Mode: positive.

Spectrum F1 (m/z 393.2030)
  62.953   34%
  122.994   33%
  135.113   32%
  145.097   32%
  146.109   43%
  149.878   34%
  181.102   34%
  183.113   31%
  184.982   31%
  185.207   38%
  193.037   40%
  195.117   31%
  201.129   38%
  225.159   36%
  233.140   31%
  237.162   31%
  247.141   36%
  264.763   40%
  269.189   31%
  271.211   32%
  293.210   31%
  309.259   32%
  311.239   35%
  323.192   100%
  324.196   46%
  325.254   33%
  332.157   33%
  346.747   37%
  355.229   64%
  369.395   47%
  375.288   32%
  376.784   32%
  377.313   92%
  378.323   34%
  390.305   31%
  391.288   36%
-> Ion formula probably C25H29O4+. A better scan would help confirm this. It comes off at 1042 s.

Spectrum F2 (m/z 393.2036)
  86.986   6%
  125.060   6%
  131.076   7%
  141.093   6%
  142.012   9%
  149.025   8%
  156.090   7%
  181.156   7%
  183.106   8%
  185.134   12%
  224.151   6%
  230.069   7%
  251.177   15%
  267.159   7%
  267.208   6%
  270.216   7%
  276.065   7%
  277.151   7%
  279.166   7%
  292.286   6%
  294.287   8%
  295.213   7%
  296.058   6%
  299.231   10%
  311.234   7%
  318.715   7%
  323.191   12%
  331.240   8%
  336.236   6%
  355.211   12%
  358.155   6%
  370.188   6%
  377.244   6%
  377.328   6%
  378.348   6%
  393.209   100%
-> Ion formula probably C25H29O4+. A better scan would help confirm this. It comes off at 1046 s.

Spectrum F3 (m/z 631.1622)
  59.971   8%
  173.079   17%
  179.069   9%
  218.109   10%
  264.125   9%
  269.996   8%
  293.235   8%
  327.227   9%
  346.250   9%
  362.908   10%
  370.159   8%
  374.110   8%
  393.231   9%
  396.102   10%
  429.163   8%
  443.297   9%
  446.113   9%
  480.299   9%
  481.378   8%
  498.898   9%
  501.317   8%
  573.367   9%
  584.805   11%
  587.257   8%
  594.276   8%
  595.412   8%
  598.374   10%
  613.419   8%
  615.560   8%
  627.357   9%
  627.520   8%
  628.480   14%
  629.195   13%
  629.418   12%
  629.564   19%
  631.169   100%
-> Ion formula probably C28H32NaO15+. It comes off at 1130 s.

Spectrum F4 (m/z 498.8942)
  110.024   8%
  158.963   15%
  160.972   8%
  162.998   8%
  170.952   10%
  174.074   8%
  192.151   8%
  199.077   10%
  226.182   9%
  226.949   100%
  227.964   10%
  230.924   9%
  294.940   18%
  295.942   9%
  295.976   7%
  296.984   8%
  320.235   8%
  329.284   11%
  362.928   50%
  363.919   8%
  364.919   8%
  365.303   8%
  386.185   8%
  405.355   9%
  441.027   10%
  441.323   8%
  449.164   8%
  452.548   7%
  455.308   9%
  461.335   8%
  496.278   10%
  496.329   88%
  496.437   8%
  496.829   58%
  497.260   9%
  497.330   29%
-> Likely inorganic or metal-containing ion. A better scan would help confirm this. It comes off at 1198 s.

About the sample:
Organism: Peltigera hymenina (lichen)
Mass spectrometer: maXis
Extract: 50:50 acetonitrile/water
Material: lichen surface scrape
Method: UHPLC C18, Maxis Q-TOF, positive ESI
Data set: Peltigera sp Lichen Average Surface Scrape
